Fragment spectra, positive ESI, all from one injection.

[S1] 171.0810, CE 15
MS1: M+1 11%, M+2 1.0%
- s [30-100%]: 152.0621; 128.0623; 115.0543 [C9H7+ (C3H4O lost)]
- m [10-30%]: 153.0701 [C12H9+ (H2O lost)]; 141.0736; 129.0667; 127.0551 [C10H7+ (C2H4O lost)]
- w [0-10%]: 171.0834; 155.0450; 154.0794; 153.0640; 146.1053; 146.0707; 144.0577; 142.0741; 142.0652; 141.0683; 131.0507; 128.1365; 116.0631; 113.9675; 113.0383 [C9H5+ (C3H6O lost)]; 112.9542
-> Likely formula C12H10O ([M+H]+, ion C12H11O+). It comes off at 3.5 min.

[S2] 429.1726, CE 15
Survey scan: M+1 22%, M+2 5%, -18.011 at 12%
- s [30-100%]: 253.1407 [C12H22NaO4+]
- m [10-30%]: 254.1448; 123.0433 [C7H7O2+]
- w [0-10%]: 429.1760 [C18H30NaO10+ (precursor)]; 416.0632; 413.3384; 392.1458; 385.1273; 377.1700; 325.0740; 322.3081; 316.9427; 302.0311; 289.1137 [C9H21O10+]; 288.9023; 238.9962; 228.0658; 223.0045; 221.1550 [C14H21O2+]; 209.0870; 207.0817 [C15H11O+]; 205.0309 [C5H10NaO7+]; 180.0985; 168.9026; 124.9929; 123.0141; 119.0139; 105.0708 [C8H9+]
-> The ion is C18H30NaO10+. This scan alone may not settle the call. It comes off at 4.6 min.

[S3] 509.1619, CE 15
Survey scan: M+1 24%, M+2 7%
- s [30-100%]: 333.1322 [C16H22NaO6+]
- w [0-10%]: 509.1615 [C22H30NaO12+ (precursor)]; 411.2424; 399.7431; 349.1002; 349.0930 [C17H17O8+]; 334.1221; 315.0778; 296.1310; 289.8647; 279.0316 [C7H12NaO10+]; 253.3208; 242.0802; 229.8366; 199.7918; 117.0714 [C9H9+]
-> Best ion formula, uncertain: C22H30NaO12+. This scan alone may not settle the call. It comes off at 4.4 min.

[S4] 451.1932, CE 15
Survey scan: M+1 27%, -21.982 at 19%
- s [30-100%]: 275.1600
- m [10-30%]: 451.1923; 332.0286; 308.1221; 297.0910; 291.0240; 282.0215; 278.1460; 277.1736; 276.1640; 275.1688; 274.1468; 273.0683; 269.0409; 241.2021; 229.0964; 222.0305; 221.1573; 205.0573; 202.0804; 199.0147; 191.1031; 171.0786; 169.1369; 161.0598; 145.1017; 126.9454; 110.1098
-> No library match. Formula: undetermined. Mass differences fit C6H8O6 to 275.1600. Low-mass fragments fit 145.1017 C11H13+. It comes off at 3.1 min.

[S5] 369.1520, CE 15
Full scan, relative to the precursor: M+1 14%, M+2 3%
- s [30-100%]: 369.1520 [C16H26NaO8+ (precursor)]; 193.1203 [C10H18NaO2+]
- w [0-10%]: 217.0330; 194.1236
-> Best ion formula, uncertain: C16H26NaO8+. This scan alone may not settle the call. It comes off at 3.9 min.

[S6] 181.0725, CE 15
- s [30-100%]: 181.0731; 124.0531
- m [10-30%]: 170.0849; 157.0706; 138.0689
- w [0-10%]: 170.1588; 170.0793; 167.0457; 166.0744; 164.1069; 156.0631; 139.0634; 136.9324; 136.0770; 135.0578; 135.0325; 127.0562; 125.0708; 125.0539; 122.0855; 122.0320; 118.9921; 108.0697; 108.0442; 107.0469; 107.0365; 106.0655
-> Best ion formula, uncertain: C7H9N4O2+. It comes off at 0.9 min.

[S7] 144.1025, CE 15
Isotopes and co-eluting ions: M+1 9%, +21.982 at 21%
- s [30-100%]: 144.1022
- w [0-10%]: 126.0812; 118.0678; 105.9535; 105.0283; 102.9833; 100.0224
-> Best ion formula, uncertain: C7H14NO2+. It comes off at 1.2 min.

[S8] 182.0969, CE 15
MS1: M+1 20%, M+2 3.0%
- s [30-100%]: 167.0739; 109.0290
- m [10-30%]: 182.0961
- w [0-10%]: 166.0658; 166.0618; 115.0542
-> Best ion formula, uncertain: C13H12N+. Much of the strong signal is not assigned to this ion. It comes off at 2.2 min.

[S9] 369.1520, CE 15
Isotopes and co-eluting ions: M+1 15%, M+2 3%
- s [30-100%]: 369.1529 [C16H26NaO8+ (precursor)]; 193.1218
- m [10-30%]: 220.9891; 217.0313 [C6H10NaO7+]; 199.0225; 195.0321; 194.1250; 174.9794; 108.0897
- w [0-10%]: 367.3119; 338.1031; 280.0817; 265.1147; 250.0837; 229.0529; 222.9928; 217.0356 [C8H9O7+]; 215.1454; 210.0539; 206.9237; 191.0759; 171.0238; 155.9980; 154.0172; 141.0152 [C4H6NaO4+]; 140.9846; 135.1199; 110.9749
-> Best ion formula, uncertain: C16H26NaO8+. It comes off at 4.2 min.

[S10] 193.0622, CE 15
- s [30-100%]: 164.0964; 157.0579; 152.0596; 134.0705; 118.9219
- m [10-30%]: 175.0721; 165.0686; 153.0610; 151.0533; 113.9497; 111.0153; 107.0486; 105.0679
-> The ion is C12H10NaO+. Another ion of the same compound would help confirm this. Much of the strong signal is not assigned to this ion. The spectrum may be mixed. It comes off at 3.9 min.

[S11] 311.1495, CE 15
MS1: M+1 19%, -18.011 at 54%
- s [30-100%]: 211.8701; 210.8789; 177.1295; 159.1168 [C12H15+]; 159.0789; 157.1012 [C12H13+]; 145.1019 [C11H13+]; 145.0629; 143.0859 [C11H11+]; 142.0791; 135.1167 [C10H15+]; 129.0710 [C10H9+]; 119.0847 [C9H11+]; 115.0542 [C9H7+]; 107.0861 [C8H11+]; 105.0703 [C8H9+]
- m [10-30%]: 311.1492 [C16H23O6+ (precursor)]; 251.9005; 229.1263; 205.1236 [C13H17O2+]; 163.1129 [C11H15O+]; 161.0977; 157.0672; 153.0709 [C12H9+]; 149.1028; 149.0942; 133.1019 [C10H13+]; 121.1003 [C9H13+]
-> Best ion formula, uncertain: C16H23O6+. It comes off at 4.5 min.

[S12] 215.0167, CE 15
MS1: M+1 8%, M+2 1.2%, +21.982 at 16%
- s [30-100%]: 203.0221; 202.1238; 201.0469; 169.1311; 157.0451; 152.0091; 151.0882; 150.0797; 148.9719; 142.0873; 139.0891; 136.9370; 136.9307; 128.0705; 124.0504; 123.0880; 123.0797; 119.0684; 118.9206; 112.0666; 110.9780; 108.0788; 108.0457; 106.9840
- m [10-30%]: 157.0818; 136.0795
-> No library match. Formula: undetermined. It comes off at 1.1 min.

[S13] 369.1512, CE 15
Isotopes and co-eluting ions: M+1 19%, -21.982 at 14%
- s [30-100%]: 369.1512 [C16H26NaO8+ (precursor)]; 193.1191 [C10H18NaO2+]
- w [0-10%]: 351.1433 [C16H24NaO7+ (H2O lost)]; 330.1042; 297.0454; 295.0141; 288.8198; 269.1008; 265.7057; 251.0649; 227.0369; 215.9585; 214.0042; 209.0291 [C6H9O8+]; 209.0219; 207.9980; 201.0527; 195.1306; 194.1248; 184.0023; 174.1358; 171.0746; 158.0574; 154.0735; 135.1168 [C10H15+]; 112.9683; 107.0828; 106.0717
-> Best ion formula, uncertain: C16H26NaO8+. This scan alone may not settle the call. It comes off at 3.4 min.

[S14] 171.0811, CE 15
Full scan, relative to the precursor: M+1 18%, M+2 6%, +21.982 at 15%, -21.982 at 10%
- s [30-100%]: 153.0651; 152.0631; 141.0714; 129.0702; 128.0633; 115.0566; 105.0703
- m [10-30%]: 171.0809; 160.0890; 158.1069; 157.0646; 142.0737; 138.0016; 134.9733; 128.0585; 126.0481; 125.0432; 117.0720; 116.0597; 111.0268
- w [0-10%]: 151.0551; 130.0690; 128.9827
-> The ion is C12H11O+. It comes off at 3.3 min.

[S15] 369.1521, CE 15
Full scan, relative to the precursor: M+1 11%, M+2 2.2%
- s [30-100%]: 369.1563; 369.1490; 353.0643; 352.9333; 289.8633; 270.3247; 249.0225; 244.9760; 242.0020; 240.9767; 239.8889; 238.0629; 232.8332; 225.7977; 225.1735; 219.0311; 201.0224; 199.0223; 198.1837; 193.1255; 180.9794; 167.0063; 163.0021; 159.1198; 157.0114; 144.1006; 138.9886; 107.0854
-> Best ion formula, uncertain: C16H26NaO8+. This scan alone may not settle the call. Much of the strong signal is not assigned to this ion. It comes off at 4.7 min.

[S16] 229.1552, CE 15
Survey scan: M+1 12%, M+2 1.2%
- s [30-100%]: 229.1553 [C11H21N2O3+ (precursor)]; 142.0865 [C7H12NO2+ (C4H9NO lost)]
- w [0-10%]: 184.0966 [C9H14NO3+ (C2H7N lost)]; 151.0616; 150.0580; 150.0535; 143.0907; 114.0554 [C5H8NO2+]
-> Best ion formula, uncertain: C11H21N2O3+. It comes off at 1.1 min.

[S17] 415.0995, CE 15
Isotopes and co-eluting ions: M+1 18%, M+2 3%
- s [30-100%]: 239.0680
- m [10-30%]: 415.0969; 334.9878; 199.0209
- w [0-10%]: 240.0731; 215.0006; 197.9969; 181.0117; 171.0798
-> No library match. Candidate ion formulas, none certain: C17H23N2O6S2+ 0.16. Mass differences fit C6H8O6 to 239.0680. It comes off at 3.8 min.

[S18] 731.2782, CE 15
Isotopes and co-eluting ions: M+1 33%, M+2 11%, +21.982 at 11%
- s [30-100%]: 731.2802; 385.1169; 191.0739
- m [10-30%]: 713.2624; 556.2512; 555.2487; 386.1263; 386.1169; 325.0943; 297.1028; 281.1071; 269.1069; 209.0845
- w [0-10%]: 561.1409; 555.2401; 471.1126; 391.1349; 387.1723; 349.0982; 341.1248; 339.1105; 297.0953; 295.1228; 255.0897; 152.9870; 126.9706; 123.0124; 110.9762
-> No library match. Formula: undetermined. Mass differences fit C6H8O6 to 555.2487. It comes off at 4.5 min.

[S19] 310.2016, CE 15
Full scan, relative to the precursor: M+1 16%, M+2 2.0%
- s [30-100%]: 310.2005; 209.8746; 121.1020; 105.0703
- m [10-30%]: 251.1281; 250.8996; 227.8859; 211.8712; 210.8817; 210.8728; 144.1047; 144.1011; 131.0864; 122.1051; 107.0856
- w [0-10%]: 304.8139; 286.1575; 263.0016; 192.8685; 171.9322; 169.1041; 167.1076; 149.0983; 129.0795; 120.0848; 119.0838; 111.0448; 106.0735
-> Tentatively the lipid CAR 10:3 (C17H27NO4, [M+H]+). It comes off at 5.7 min.

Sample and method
MS platform: Waters SYNAPT G2-S
